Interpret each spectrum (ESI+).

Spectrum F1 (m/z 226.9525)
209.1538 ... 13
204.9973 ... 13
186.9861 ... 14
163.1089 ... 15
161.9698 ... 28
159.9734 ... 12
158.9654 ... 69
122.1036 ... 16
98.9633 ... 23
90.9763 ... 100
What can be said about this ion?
Reads as inorganic or metal-containing ion. (p = 0.80). Retention 9.2 min.

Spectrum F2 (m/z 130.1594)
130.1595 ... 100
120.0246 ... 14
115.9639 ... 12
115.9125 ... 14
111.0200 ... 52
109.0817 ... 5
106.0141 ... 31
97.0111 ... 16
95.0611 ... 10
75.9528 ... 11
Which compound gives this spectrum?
Tentative composition C8H20N+. Much of the strong signal is not assigned to this ion. Retention 9.3 min.

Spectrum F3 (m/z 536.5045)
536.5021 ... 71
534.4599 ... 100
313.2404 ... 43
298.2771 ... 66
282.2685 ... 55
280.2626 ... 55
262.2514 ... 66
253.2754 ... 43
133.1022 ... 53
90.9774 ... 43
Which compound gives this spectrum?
Tentative composition C34H66NO3+. A better scan would help confirm this. Much of the strong signal is not assigned to this ion. Retention 9.3 min.

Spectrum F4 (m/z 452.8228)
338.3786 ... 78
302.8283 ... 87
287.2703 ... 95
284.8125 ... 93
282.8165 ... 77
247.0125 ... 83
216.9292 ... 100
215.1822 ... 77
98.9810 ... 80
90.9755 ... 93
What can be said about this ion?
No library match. No confident formula. Retention 9.3 min.

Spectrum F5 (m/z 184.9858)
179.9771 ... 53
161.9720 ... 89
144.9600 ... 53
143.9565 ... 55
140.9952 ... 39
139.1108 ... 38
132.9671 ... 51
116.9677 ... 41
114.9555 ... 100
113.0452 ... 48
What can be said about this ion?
Reads as inorganic or metal-containing ion. A better scan would help confirm this. (p = 0.78). Retention 9.3 min.

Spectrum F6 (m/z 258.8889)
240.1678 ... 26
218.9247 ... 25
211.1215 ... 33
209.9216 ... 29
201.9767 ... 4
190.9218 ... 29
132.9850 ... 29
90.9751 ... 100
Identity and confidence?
Reads as inorganic or metal-containing ion. A better scan would help confirm this. (p = 0.66). Retention 9.4 min.

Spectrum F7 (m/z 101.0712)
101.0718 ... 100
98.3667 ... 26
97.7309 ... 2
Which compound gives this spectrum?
Tentative composition C4H9N2O+. A better scan would help confirm this. Retention 9.4 min.

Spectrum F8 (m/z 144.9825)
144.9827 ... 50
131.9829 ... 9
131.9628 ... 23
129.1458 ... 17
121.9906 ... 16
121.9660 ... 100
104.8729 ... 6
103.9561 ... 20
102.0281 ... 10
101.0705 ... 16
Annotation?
Reads as iron adduct ion (FeC3H7NO2+). (p = 0.95). Retention 9.6 min.

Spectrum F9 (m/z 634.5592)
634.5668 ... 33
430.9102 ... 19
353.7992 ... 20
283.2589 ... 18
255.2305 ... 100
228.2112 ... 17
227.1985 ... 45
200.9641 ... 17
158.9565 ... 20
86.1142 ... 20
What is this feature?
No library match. No confident formula. Retention 9.6 min.

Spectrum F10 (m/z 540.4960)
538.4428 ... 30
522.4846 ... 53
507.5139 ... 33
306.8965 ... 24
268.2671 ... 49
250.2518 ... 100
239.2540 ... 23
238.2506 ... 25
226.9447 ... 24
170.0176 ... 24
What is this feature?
Tentative composition C33H66NO4+. Much of the strong signal is not assigned to this ion. Retention 9.7 min.

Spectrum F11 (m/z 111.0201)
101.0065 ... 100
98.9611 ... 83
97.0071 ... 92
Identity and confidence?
Tentative composition C2H8O3P+. A better scan would help confirm this. Much of the strong signal is not assigned to this ion. Retention 9.7 min.

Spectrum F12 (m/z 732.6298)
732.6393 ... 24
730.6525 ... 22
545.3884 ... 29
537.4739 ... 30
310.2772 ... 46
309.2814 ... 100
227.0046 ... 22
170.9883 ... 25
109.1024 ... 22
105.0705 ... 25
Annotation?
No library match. No confident formula. Low-mass fragments fit 109.1024 C8H13+, 105.0705 C8H9+. Retention 9.7 min.

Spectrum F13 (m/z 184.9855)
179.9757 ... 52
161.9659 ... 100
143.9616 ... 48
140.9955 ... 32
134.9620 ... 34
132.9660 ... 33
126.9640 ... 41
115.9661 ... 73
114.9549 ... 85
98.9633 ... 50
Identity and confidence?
Reads as inorganic or metal-containing ion. A better scan would help confirm this. (p = 0.78). Retention 9.8 min.

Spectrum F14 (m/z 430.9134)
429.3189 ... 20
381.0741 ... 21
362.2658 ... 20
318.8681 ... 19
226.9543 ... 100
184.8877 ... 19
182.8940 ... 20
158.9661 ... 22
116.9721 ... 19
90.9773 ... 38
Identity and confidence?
Reads as inorganic or metal-containing ion. A better scan would help confirm this. (p = 0.78). Retention 9.9 min.

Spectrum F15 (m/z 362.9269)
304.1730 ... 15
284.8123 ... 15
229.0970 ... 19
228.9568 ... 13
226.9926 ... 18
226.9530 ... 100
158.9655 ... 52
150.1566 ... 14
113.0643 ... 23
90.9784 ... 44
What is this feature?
Reads as inorganic or metal-containing ion. (p = 0.80). Retention 9.9 min.

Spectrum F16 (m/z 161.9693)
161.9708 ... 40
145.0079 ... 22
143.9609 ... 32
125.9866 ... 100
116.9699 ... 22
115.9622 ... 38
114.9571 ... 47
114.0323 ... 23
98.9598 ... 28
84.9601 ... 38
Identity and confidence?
Reads as inorganic or metal-containing ion. A better scan would help confirm this. (p = 0.78). Retention 10.0 min.

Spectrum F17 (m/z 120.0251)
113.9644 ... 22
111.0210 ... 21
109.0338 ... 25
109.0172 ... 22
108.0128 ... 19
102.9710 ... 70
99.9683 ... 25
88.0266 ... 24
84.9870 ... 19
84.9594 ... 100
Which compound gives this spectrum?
Reads as inorganic or metal-containing ion. A better scan would help confirm this. (p = 0.78). Retention 10.0 min.

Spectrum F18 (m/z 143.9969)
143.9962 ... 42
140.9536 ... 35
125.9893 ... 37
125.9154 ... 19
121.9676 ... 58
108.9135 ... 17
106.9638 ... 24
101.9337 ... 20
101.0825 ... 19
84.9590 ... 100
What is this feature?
Reads as inorganic or metal-containing ion. A better scan would help confirm this. (p = 0.78). Retention 10.0 min.

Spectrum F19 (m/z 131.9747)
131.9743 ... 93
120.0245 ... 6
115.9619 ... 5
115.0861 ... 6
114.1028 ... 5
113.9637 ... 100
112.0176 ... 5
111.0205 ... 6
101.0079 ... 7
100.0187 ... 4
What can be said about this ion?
Reads as inorganic or metal-containing ion. (p = 0.80). Retention 10.0 min.

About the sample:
Organism or sample type: Homo sapiens
Acquired on: maXis
Study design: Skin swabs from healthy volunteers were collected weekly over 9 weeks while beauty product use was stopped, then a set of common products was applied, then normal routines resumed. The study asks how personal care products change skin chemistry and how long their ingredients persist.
Time: week 9
Material: skin swab, Foot
Treatment: personal products resumed
Clinical group: healthy
Method: C18 positive ESI, maXis Q-TOF
Data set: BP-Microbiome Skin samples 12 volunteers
